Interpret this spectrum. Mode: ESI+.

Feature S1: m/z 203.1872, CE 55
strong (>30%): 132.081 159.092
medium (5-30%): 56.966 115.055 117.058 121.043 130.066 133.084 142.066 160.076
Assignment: No confident match or formula. Elutes at 9.8 min.

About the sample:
Species: Bacteroides fragilis
Mass spectrometer: Thermo Q-Exactive HF
Method: Fmoc-derivatization-LC-HRMS
Strain: ATCC 25285
Material: microbial cells
Treatment: 13C-labelled inulin tracer
Time: 24 h
Title: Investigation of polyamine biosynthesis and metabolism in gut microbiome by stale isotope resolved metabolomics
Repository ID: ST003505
